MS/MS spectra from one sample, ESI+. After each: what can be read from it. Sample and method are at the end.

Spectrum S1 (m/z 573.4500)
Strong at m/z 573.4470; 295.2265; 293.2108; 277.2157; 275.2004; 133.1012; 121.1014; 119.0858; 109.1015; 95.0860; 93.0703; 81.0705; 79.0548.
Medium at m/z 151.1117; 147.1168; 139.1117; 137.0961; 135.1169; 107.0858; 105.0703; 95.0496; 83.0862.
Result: Formula candidates: C36H61O5+ (score 0.82, explains 100%). Under C36H61O5+: fragments: 295.2265 C18H31O3+, 293.2108 C18H29O3+, 277.2157 C18H29O2+, 275.2004 C18H27O2+, 151.1117 C10H15O+, 147.1168 C11H15+, 139.1117 C9H15O+, 137.0961 C9H13O+, 135.1169 C10H15+, 133.1012 C10H13+, 121.1014 C9H13+, 119.0858 C9H11+, 109.1015 C8H13+, 107.0858 C8H11+, 105.0703 C8H9+, 95.0860 C7H11+, 95.0496 C6H7O+, 93.0703 C7H9+, 83.0862 C6H11+, 81.0705 C6H9+, 79.0548 C6H7+. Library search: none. Retention time: 6.3 min.

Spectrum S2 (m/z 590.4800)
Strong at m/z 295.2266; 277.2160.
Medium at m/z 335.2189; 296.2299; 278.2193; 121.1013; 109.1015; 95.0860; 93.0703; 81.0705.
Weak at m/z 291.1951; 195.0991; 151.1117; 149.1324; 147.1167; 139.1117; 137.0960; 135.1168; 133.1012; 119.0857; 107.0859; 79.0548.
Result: Fragments with one fitting formula: 149.1324 C11H17+, 147.1167 C11H15+, 135.1168 C10H15+, 133.1012 C10H13+, 121.1013 C9H13+, 119.0857 C9H11+, 109.1015 C8H13+, 107.0859 C8H11+, 95.0860 C7H11+, 93.0703 C7H9+, 81.0705 C6H9+, 79.0548 C6H7+. Formula candidates: C36H64NO5+ (score 0.16, explains 79%). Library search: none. Retention time: 6.3 min.

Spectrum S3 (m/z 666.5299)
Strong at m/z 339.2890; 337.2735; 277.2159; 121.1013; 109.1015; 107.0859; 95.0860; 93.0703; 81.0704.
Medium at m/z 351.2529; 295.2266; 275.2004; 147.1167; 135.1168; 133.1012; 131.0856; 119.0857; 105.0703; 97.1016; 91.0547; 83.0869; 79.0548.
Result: Ion formula probably C39H72NO7+. Retention time: 6.3 min.
Peak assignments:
- 351.2529 = C21H35O4+
- 339.2890 = C21H39O3+
- 337.2735 = C21H37O3+
- 295.2266 = C18H31O3+
- 277.2159 = C18H29O2+
- 275.2004 = C18H27O2+
- 147.1167 = C11H15+
- 135.1168 = C10H15+
- 133.1012 = C10H13+
- 131.0856 = C10H11+
- 121.1013 = C9H13+
- 119.0857 = C9H11+
- 109.1015 = C8H13+
- 107.0859 = C8H11+
- 105.0703 = C8H9+
- 97.1016 = C7H13+
- 95.0860 = C7H11+
- 93.0703 = C7H9+
- 91.0547 = C7H7+
- 81.0704 = C6H9+
- 79.0548 = C6H7+

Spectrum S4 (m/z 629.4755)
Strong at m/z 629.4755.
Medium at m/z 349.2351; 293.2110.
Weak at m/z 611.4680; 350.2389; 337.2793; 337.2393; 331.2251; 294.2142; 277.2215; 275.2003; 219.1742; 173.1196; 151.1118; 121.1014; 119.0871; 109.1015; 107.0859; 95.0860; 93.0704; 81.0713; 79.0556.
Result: Ion formula probably C37H66NaO6+. (p = 0.70). Retention time: 6.3 min.
Peak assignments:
- 629.4755 = C37H66NaO6+ (precursor)
- 611.4680 = C37H64NaO5+ loss of H2O
- 349.2351 = C19H34NaO4+
- 337.2393 = C20H33O4+
- 331.2251 = C19H32NaO3+
- 293.2110 = C18H29O3+
- 275.2003 = C18H27O2+
- 219.1742 = C15H23O+
- 151.1118 = C10H15O+
- 121.1014 = C9H13+
- 109.1015 = C8H13+
- 107.0859 = C8H11+
- 95.0860 = C7H11+
- 93.0704 = C7H9+

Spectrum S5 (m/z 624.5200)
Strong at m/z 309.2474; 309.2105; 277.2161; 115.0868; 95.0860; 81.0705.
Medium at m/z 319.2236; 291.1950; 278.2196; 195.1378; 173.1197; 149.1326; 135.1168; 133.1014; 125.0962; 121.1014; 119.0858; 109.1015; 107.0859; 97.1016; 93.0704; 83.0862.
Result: Ion formula probably C37H70NO6+. (p = 0.81). Retention time: 6.3 min.
Peak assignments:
- 309.2474 = C22H31N+•
- 309.2105 = C21H27NO+•
- 291.1950 = C18H27O3+
- 277.2161 = C18H29O2+
- 195.1378 = C12H19O2+
- 173.1197 = C12H15N+•
- 149.1326 = C11H17+
- 135.1168 = C10H15+
- 133.1014 = C10H13+
- 125.0962 = C8H13O+
- 121.1014 = C9H13+
- 119.0858 = C9H11+
- 109.1015 = C8H13+
- 107.0859 = C8H11+
- 97.1016 = C7H13+
- 95.0860 = C7H11+
- 93.0704 = C7H9+
- 83.0862 = C6H11+
- 81.0705 = C6H9+

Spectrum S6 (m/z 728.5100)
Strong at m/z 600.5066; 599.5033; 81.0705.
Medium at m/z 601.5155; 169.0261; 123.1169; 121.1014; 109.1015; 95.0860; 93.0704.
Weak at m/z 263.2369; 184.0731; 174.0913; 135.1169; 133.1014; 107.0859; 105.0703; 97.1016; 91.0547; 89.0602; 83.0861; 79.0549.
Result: Fragments with one fitting formula: 135.1169 C10H15+, 133.1014 C10H13+, 123.1169 C9H15+, 121.1014 C9H13+, 109.1015 C8H13+, 107.0859 C8H11+, 105.0703 C8H9+, 97.1016 C7H13+, 95.0860 C7H11+, 93.0704 C7H9+, 91.0547 C7H7+, 89.0602 C4H9O2+, 83.0861 C6H11+, 81.0705 C6H9+, 79.0549 C6H7+. Formula: undetermined. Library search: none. Retention time: 6.3 min.

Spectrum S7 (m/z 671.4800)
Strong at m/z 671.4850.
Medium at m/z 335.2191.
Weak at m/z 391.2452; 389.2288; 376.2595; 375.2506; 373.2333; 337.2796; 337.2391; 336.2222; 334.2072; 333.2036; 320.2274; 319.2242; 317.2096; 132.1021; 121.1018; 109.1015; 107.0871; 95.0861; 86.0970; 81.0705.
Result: Fragments with one fitting formula: 121.1018 C9H13+, 109.1015 C8H13+, 95.0861 C7H11+, 86.0970 C5H12N+, 81.0705 C6H9+. Often a marker: 86.0970 (leucine or isoleucine immonium); isomers are possible. Formula: undetermined. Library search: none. Retention time: 6.3 min.

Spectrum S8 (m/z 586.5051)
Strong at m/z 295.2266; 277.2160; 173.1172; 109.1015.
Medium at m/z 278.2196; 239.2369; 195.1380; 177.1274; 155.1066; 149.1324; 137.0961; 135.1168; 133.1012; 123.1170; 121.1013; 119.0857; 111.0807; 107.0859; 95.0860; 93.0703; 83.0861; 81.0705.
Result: Formula candidates: C34H68NO6+ (score 0.85, explains 96%). The first would be C34H64O6 as [M+NH4]+. Under C34H68NO6+: peaks explained: 295.2266 C18H31O3+, 277.2160 C18H29O2+, 239.2369 C16H31O+, 195.1380 C12H19O2+, 177.1274 C12H17O+, 173.1172 C9H17O3+, 155.1066 C9H15O2+, 149.1324 C11H17+, 137.0961 C9H13O+, 135.1168 C10H15+, 133.1012 C10H13+, 123.1170 C9H15+, 121.1013 C9H13+, 119.0857 C9H11+, 111.0807 C7H11O+, 109.1015 C8H13+, 107.0859 C8H11+, 95.0860 C7H11+, 93.0703 C7H9+, 83.0861 C6H11+, 81.0705 C6H9+. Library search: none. Retention time: 6.3 min.

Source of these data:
Organism or sample type: Zea mays
Mass spectrometer: Q-Exactive
Method: Q-Exactive LC-MS/MS
Health: healthy
Dataset: 3D-Maize I
